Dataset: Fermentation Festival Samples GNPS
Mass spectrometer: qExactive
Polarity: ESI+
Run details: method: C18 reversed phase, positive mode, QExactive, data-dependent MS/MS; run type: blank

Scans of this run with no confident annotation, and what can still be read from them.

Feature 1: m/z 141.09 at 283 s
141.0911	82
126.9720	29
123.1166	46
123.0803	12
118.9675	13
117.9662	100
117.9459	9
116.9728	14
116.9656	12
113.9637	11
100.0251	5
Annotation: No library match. No confident formula. Fragments with one fitting formula: 123.0803 C8H11O+.

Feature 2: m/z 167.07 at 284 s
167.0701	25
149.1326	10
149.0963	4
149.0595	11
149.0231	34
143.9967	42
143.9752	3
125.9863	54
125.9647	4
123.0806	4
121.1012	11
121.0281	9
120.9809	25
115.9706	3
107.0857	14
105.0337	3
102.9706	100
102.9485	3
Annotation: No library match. No confident formula. Fragments with one fitting formula: 107.0857 C8H11+.

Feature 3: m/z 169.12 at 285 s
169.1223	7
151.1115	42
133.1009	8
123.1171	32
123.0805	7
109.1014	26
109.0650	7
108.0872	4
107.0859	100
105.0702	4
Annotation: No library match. No confident formula. Fragments with one fitting formula: 123.0805 C8H11O+, 109.0650 C7H9O+.

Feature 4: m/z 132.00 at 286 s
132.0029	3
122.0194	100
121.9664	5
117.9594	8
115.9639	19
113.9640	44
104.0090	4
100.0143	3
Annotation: Likely inorganic or metal-containing ion. Estimated probability 0.80.

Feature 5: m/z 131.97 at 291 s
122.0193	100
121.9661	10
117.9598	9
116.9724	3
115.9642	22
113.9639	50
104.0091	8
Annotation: Likely inorganic or metal-containing ion. Estimated probability 0.80.

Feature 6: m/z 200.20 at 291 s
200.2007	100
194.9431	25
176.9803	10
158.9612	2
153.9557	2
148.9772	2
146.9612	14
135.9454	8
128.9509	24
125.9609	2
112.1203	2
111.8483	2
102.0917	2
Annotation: Likely inorganic or metal-containing ion. Estimated probability 0.80.

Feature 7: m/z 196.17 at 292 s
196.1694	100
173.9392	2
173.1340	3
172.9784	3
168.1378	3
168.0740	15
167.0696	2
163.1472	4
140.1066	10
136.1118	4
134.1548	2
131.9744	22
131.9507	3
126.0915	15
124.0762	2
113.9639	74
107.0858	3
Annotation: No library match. No confident formula. Fragments with one fitting formula: 163.1472 C12H19+, 126.0915 C7H12NO+.

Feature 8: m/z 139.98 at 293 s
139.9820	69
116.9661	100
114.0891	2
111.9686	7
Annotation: Likely inorganic or metal-containing ion. A better scan would help confirm this. Estimated probability 0.78.
